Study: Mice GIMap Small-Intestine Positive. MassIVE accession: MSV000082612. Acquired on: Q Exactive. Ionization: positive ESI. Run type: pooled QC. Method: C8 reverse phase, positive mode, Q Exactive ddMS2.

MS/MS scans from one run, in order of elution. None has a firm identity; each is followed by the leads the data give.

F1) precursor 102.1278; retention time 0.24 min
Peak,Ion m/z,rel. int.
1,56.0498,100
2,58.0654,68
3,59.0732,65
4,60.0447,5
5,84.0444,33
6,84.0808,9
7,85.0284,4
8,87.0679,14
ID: C6H16N+; most likely C6H15N as [M+H]+. No structure assigned.

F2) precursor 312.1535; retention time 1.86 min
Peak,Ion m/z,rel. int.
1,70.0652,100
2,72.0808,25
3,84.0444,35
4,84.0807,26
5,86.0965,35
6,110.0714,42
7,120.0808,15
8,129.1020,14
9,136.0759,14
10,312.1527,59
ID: Fragments with one fitting formula: 129.1020 C6H13N2O+, 120.0808 C8H10N+, 110.0714 C5H8N3+, 86.0965 C5H12N+, 84.0807 C5H10N+, 84.0444 C4H6NO+, 72.0808 C4H10N+, 70.0652 C4H8N+. Possible markers: 120.0808 (phenylalanine immonium), 110.0714 (histidine immonium), 86.0965 (leucine or isoleucine immonium).

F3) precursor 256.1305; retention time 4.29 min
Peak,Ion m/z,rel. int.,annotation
1,57.0701,31,C4H9+
2,70.0653,25,C4H8N+
3,74.0601,12,C3H8NO+
4,86.0963,13,C5H12N+
5,88.0757,38,C4H10NO+
6,102.0911,14,C5H12NO+
7,121.0281,12,C7H5O2+
8,148.0867,11,
9,215.1045,28,C12H16NaO2+ (C2H3N lost)
10,256.1314,100,C14H19NNaO2+ precursor
ID: Best ion formula, uncertain: C14H19NNaO2+. Another ion of the same compound would help confirm this. (p = 0.65)

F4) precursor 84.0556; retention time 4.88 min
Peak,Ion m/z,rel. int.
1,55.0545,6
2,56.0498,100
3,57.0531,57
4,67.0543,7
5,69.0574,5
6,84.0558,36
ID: Best ion formula, uncertain: C3H6N3+. The call may need more than this one scan.

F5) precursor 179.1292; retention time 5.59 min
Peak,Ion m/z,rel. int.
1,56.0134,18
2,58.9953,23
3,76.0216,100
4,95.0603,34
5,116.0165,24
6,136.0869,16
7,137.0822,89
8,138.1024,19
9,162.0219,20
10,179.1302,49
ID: The ion is C9H15N4+. A better scan would help confirm this.

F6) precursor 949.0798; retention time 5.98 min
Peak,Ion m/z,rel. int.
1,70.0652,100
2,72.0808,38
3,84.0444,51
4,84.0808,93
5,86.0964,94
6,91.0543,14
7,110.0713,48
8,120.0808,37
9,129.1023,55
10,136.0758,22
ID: Fragments with one fitting formula: 136.0758 C8H10NO+, 129.1023 C6H13N2O+, 120.0808 C8H10N+, 110.0713 C5H8N3+, 91.0543 C7H7+, 86.0964 C5H12N+, 84.0808 C5H10N+, 84.0444 C4H6NO+, 72.0808 C4H10N+, 70.0652 C4H8N+. Possible markers: 136.0758 (tyrosine immonium), 120.0808 (phenylalanine immonium), 110.0713 (histidine immonium).

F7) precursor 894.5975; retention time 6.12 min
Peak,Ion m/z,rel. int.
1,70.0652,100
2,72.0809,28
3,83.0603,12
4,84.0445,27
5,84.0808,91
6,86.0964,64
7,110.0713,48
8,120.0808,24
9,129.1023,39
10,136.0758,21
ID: Fragments with one fitting formula: 136.0758 C8H10NO+, 129.1023 C6H13N2O+, 120.0808 C8H10N+, 110.0713 C5H8N3+, 86.0964 C5H12N+, 84.0808 C5H10N+, 84.0445 C4H6NO+, 83.0603 C4H7N2+, 72.0809 C4H10N+, 70.0652 C4H8N+. Possible markers: 136.0758 (tyrosine immonium), 120.0808 (phenylalanine immonium), 110.0713 (histidine immonium).

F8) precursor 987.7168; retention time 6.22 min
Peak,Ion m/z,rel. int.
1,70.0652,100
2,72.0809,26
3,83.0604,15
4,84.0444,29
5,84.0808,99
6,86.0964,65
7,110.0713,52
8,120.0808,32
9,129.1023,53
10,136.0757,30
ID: Fragments with one fitting formula: 136.0757 C8H10NO+, 129.1023 C6H13N2O+, 120.0808 C8H10N+, 110.0713 C5H8N3+, 86.0964 C5H12N+, 84.0808 C5H10N+, 84.0444 C4H6NO+, 83.0604 C4H7N2+, 72.0809 C4H10N+, 70.0652 C4H8N+. Possible markers: 136.0757 (tyrosine immonium), 120.0808 (phenylalanine immonium), 110.0713 (histidine immonium).

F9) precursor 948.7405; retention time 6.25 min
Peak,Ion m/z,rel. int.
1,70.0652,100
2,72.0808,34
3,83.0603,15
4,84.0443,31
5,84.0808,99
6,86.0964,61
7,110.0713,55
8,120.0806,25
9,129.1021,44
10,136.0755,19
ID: Fragments with one fitting formula: 136.0755 C8H10NO+, 129.1021 C6H13N2O+, 120.0806 C8H10N+, 110.0713 C5H8N3+, 86.0964 C5H12N+, 84.0808 C5H10N+, 84.0443 C4H6NO+, 83.0603 C4H7N2+, 72.0808 C4H10N+, 70.0652 C4H8N+. Possible markers: 136.0755 (tyrosine immonium), 120.0806 (phenylalanine immonium), 110.0713 (histidine immonium).

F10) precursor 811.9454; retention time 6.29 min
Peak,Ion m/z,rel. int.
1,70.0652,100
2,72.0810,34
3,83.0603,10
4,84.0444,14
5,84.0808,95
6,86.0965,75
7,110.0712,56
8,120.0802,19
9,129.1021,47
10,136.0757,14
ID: Fragments with one fitting formula: 136.0757 C8H10NO+, 129.1021 C6H13N2O+, 120.0802 C8H10N+, 110.0712 C5H8N3+, 86.0965 C5H12N+, 84.0808 C5H10N+, 84.0444 C4H6NO+, 83.0603 C4H7N2+, 72.0810 C4H10N+, 70.0652 C4H8N+. Possible markers: 120.0802 (phenylalanine immonium), 110.0712 (histidine immonium), 86.0965 (leucine or isoleucine immonium).
